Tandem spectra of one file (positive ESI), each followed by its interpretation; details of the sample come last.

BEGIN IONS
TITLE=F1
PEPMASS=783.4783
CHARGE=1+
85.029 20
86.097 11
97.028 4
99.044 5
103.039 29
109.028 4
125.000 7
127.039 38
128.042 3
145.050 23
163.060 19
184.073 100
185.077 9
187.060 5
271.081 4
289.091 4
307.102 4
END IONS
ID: Small ions: 103.039 C4H7O3+, 86.097 C5H12N+, 85.029 C4H5O2+. Eluted at 4.6 min.

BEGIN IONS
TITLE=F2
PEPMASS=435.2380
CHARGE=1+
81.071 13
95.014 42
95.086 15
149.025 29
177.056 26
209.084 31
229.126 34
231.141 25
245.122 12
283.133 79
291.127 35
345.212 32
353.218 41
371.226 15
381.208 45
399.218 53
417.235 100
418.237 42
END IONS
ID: Precursor loses 2 H2O to 399.218, 3 H2O to 381.208. Small ions: 95.086 C7H11+, 81.071 C6H9+. Eluted at 4.6 min.

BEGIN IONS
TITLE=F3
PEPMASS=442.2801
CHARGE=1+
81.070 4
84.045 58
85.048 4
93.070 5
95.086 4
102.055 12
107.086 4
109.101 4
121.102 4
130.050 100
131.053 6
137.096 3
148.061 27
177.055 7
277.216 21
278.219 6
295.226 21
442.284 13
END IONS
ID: Likely formula C23H39NO7 ([M+H]+, ion C23H40NO7+). Class: Carboxylic acids and derivatives. Estimated probability 0.88. Eluted at 4.2 min.
Peaks: 81.070 = C6H9+ | 84.045 = C4H6NO+ | 93.070 = C7H9+ | 95.086 = C7H11+ | 102.055 = C4H8NO2+ | 109.101 = C8H13+ | 121.102 = C9H13+ | 130.050 = C5H8NO3+ | 148.061 = C5H10NO4+ | 177.055 = C10H9O3+ | 277.216 = C18H29O2+ (C5H11NO5 lost) | 295.226 = C18H31O3+ (C5H9NO4 lost) | 442.284 = C23H40NO7+ (precursor)

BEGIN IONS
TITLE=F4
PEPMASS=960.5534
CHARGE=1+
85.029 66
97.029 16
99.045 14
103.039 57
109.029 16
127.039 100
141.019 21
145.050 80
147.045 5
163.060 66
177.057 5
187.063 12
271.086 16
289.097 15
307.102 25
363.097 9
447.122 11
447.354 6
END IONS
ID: Tentative composition C48H82NO18+. Estimated probability 0.59. Eluted at 4.6 min.
Peaks: 85.029 = C4H5O2+ | 99.045 = C5H7O2+ | 103.039 = C4H7O3+ | 109.029 = C6H5O2+ | 127.039 = C6H7O3+ | 141.019 = C6H5O4+ | 145.050 = C6H9O4+ | 163.060 = C6H11O5+ | 187.063 = C11H9NO2+• | 271.086 = C15H13NO4+• | 307.102 = C12H19O9+ | 447.122 = C29H19O5+

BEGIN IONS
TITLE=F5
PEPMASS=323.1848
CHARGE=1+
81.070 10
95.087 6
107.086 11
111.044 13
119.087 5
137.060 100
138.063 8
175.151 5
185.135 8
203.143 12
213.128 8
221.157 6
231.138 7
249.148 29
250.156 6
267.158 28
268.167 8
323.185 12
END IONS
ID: Likely formula C18H26O5 ([M+H]+, ion C18H27O5+). Estimated probability 0.86. Eluted at 4.1 min.
Peaks: 81.070 = C6H9+ | 95.087 = C7H11+ | 107.086 = C8H11+ | 111.044 = C6H7O2+ | 137.060 = C8H9O2+ (C10H18O3 lost) | 203.143 = C14H19O+ (C4H8O4 lost) | 213.128 = C15H17O+ (C3H10O4 lost) | 231.138 = C15H19O2+ (C3H8O3 lost) | 249.148 = C15H21O3+ (C3H6O2 lost) | 267.158 = C15H23O4+ (C3H4O lost) | 323.185 = C18H27O5+ (precursor)

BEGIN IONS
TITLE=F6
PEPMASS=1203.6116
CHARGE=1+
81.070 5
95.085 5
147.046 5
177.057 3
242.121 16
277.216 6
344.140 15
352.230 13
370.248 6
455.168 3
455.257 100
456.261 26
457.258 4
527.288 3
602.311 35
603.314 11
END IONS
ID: Tentative composition C56H95N6O18S2+. Class: Carboxylic acids and derivatives. Another ion of the same compound would help confirm this. Estimated probability 0.78. Eluted at 4.1 min.
Peaks: 81.070 = C6H9+ | 95.085 = C7H11+ | 242.121 = C12H20NO2S+ | 352.230 = C20H34NO2S+

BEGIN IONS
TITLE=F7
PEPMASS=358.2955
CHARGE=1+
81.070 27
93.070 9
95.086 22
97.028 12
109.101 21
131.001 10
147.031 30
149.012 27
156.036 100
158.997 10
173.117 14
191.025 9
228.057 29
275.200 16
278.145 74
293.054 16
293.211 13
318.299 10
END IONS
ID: Tentative composition C20H40NO4+. A better scan would help confirm this. Much of the strong signal is not assigned to this ion. Eluted at 4.9 min.

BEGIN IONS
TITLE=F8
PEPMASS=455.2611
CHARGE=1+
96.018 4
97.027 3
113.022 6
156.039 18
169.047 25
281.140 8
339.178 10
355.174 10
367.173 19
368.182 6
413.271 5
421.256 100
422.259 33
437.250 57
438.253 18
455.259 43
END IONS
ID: Tentative composition C22H40NaO8+. Eluted at 4.6 min.

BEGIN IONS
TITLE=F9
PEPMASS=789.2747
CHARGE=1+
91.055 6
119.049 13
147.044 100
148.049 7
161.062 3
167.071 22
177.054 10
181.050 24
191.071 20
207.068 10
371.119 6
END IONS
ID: Tentative composition C42H45O15+. Estimated probability 0.54. Eluted at 4.5 min.
Peaks: 91.055 = C7H7+ | 119.049 = C8H7O+ | 147.044 = C9H7O2+ | 167.071 = C9H11O3+ | 177.054 = C10H9O3+ | 181.050 = C9H9O4+ | 191.071 = C11H11O3+ | 371.119 = C13H23O12+
Chance of each structure for C42H44O15 [M+H]+: COc1cc(C(O)C(COC(=O)C=Cc2ccc(O)cc2)Oc2c(OC)cc(C3OCC4C(c5cc(OC)c6c(c5)OCO6)OCC34)cc2OC)cc(OC)c1O (in silico) 0.05 | COc1cc(C(=O)C(COC(=O)C=Cc2ccc(O)cc2)Oc2c(OC)cc(C3OCC4C(c5cc(OC)c(O)c(OC)c5)OCC34)cc2OC)cc(OC)c1O (in silico) 0.05 | not listed 0.90

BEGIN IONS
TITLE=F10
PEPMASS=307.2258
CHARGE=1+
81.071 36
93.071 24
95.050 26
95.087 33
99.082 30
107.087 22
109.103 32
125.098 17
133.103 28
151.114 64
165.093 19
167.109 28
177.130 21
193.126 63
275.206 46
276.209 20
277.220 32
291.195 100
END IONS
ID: Unknown. Eluted at 4.7 min.

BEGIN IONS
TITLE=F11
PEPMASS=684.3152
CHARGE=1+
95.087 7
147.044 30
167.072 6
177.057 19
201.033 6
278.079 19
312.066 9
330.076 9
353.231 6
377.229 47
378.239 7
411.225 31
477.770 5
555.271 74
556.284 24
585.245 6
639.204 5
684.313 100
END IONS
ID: Tentative composition C30H51N3NaO11S+. Another ion of the same compound would help confirm this. Estimated probability 0.72. Eluted at 4.1 min.
Peaks: 95.087 = C7H11+ | 147.044 = C9H7O2+ | 411.225 = C22H32N2NaO4+ | 555.271 = C25H44N2NaO8S+ (C5H7NO3 lost) | 684.313 = C30H51N3NaO11S+ (precursor)

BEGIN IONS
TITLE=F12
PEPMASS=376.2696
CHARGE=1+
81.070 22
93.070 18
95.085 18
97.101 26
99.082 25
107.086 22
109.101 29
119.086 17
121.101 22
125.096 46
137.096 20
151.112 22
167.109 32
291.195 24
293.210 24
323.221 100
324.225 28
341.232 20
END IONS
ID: Tentative composition C19H38NO6+. Estimated probability 0.59. Eluted at 4.9 min.
Peaks: 81.070 = C6H9+ | 93.070 = C7H9+ | 95.085 = C7H11+ | 97.101 = C7H13+ | 107.086 = C8H11+ | 109.101 = C8H13+ | 119.086 = C9H11+ | 121.101 = C9H13+ | 125.096 = C8H13O+ | 137.096 = C9H13O+ | 151.112 = C10H15O+ | 291.195 = C18H27O3+ (CH11NO3 lost) | 293.210 = C18H29O3+ (CH9NO3 lost) | 323.221 = C19H31O4+ (2 H2O + NH3 lost) | 341.232 = C19H33O5+ (H2O + NH3 lost)

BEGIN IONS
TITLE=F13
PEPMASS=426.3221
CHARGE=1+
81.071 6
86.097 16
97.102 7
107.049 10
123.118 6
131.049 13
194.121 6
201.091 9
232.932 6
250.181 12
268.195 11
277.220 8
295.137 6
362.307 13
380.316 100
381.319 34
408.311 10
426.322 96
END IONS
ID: Likely formula C24H43NO5 ([M+H]+, ion C24H44NO5+). Estimated probability 0.86. Eluted at 4.3 min.
Peaks: 81.071 = C6H9+ | 86.097 = C5H12N+ | 97.102 = C7H13+ | 107.049 = C7H7O+ | 131.049 = C9H7O+ | 201.091 = C13H13O2+ | 250.181 = C15H24NO2+ (C9H20O3 lost) | 362.307 = C23H40NO2+ (CH2O2 + H2O lost) | 380.316 = C23H42NO3+ (CH2O2 lost) | 408.311 = C24H42NO4+ (H2O lost) | 426.322 = C24H44NO5+ (precursor)

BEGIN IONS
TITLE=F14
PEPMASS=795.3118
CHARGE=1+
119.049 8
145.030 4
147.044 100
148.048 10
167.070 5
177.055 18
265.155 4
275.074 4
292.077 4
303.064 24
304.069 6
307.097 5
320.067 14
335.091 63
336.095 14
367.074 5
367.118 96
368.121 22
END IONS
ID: Tentative composition C44H47N2O12+. Estimated probability 0.61. Eluted at 4.3 min.
Peaks: 119.049 = C8H7O+ | 147.044 = C9H7O2+ | 167.070 = C9H11O3+ | 177.055 = C10H9O3+ | 265.155 = C14H21N2O3+ | 303.064 = C19H11O4+ | 320.067 = C19H12O5+• | 367.118 = C21H19O6+

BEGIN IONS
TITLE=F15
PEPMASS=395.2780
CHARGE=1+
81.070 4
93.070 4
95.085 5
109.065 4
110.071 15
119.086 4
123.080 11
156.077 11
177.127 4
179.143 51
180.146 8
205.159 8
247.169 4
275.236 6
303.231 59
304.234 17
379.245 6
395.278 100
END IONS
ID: Likely formula C23H38O5 ([M+H]+, ion C23H39O5+). Estimated probability 0.86. Eluted at 5.0 min.
Peaks: 81.070 = C6H9+ | 93.070 = C7H9+ | 95.085 = C7H11+ | 109.065 = C7H9O+ | 119.086 = C9H11+ | 123.080 = C8H11O+ | 177.127 = C12H17O+ | 179.143 = C12H19O+ | 205.159 = C14H21O+ (C9H18O4 lost) | 247.169 = C16H23O2+ (C7H16O3 lost) | 275.236 = C19H31O+ (C4H8O4 lost) | 303.231 = C20H31O2+ (C3H8O3 lost) | 395.278 = C23H39O5+ (precursor)
Chance of each structure for C23H38O5 [M+H]+: CCCCCc1oc(C=CCCCCCCC(=O)OCC(O)CO)c(C)c1C (in silico) 0.12 | not listed 0.88

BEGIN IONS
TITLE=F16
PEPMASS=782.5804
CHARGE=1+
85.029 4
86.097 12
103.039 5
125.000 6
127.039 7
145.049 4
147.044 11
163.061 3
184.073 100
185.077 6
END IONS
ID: Small ions: 103.039 C4H7O3+, 86.097 C5H12N+. Eluted at 4.3 min.

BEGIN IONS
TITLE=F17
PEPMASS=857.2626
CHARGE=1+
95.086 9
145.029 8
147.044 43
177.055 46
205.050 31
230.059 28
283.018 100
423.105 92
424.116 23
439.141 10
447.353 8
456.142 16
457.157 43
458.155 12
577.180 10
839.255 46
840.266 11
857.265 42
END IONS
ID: Likely formula C43H46O17 ([M+Na]+, ion C43H46NaO17+). Another ion of the same compound would help confirm this. Estimated probability 0.74. Eluted at 4.3 min.
Peaks: 95.086 = C7H11+ | 147.044 = C9H7O2+ | 177.055 = C10H9O3+ | 205.050 = C11H9O4+ | 230.059 = C13H10O4+• | 577.180 = C33H30NaO8+ | 839.255 = C43H44NaO16+ (H2O lost) | 857.265 = C43H46NaO17+ (precursor)

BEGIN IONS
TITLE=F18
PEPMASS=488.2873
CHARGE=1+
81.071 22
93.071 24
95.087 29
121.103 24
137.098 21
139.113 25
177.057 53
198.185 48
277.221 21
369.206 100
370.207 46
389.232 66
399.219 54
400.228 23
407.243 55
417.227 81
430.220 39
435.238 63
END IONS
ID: Small ions: 95.087 C7H11+, 93.071 C7H9+, 81.071 C6H9+. Eluted at 4.6 min.

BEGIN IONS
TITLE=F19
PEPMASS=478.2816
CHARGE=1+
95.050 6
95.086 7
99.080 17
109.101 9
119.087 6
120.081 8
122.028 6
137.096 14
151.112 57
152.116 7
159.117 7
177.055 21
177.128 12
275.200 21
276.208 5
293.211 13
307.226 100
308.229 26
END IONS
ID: Small ions: 159.117 C12H15+, 120.081 C8H10N+, 109.101 C8H13+, 95.086 C7H11+, 95.050 C6H7O+. Eluted at 4.1 min.

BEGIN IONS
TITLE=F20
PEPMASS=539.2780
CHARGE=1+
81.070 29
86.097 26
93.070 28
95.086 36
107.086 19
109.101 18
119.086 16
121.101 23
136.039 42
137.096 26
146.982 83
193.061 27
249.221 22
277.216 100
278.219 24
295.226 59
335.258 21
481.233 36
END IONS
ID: Small ions: 121.101 C9H13+, 119.086 C9H11+, 109.101 C8H13+, 107.086 C8H11+, 95.086 C7H11+, 93.070 C7H9+, 86.097 C5H12N+, 81.070 C6H9+. Often a marker: 86.097 (leucine or isoleucine immonium); isomers are possible. Eluted at 4.8 min.

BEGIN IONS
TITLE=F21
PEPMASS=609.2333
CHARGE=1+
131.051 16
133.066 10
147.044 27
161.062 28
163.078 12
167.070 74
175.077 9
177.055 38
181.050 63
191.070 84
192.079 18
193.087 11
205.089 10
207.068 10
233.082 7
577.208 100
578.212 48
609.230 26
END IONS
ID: Tentative composition C33H37O11+. Estimated probability 0.51. Eluted at 4.2 min.
Peaks: 147.044 = C9H7O2+ | 167.070 = C9H11O3+ | 177.055 = C10H9O3+ | 181.050 = C9H9O4+ | 191.070 = C11H11O3+ | 192.079 = C11H12O3+• | 577.208 = C32H33O10+ (CH4O lost) | 609.230 = C33H37O11+ (precursor)

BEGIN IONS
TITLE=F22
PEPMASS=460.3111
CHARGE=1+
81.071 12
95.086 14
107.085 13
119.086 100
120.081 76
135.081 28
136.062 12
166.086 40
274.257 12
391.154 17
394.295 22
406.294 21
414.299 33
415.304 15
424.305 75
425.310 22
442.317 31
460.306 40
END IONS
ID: Small ions: 120.081 C8H10N+, 119.086 C9H11+, 107.085 C8H11+, 95.086 C7H11+, 81.071 C6H9+. Often a marker: 120.081 (phenylalanine immonium); isomers are possible. Eluted at 4.6 min.

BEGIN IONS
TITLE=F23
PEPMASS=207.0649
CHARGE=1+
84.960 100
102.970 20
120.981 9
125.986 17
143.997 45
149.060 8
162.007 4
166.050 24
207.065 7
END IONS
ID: Likely calcium adduct ion: CaC5H15N2O4+. Estimated probability 0.87. Eluted at 4.3 min.

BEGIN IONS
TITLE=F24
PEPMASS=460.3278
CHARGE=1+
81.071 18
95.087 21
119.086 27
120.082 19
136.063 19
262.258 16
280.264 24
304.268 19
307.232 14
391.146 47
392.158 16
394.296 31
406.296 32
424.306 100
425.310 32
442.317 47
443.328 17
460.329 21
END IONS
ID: Tentative composition C24H46NO7+. A better scan would help confirm this. Estimated probability 0.89. Eluted at 4.7 min.
Peaks: 95.087 = C7H11+ | 119.086 = C9H11+ | 280.264 = C18H34NO+ (C6H12O6 lost) | 394.296 = C23H40NO4+ (CH6O3 lost) | 406.296 = C24H40NO4+ (3 H2O lost) | 424.306 = C24H42NO5+ (2 H2O lost) | 442.317 = C24H44NO6+ (H2O lost) | 460.329 = C24H46NO7+ (precursor)

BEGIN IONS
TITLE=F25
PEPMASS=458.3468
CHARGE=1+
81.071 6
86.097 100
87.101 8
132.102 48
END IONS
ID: Formula candidates: C25H48NO6+ (score 0.60, explains 56%). Assuming C25H48NO6+: main product ions: 132.102 C6H14NO2+, 86.097 C5H12N+, 81.071 C6H9+. Eluted at 4.3 min.

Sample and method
Sample origin: Zea mays
MS platform: Q-Exactive
Preparation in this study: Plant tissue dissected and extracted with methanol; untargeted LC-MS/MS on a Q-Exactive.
Treatment: untreated control
Extract: methanol
Material: corn plant tissue
Data set: Corn-Bacillus Interaction V
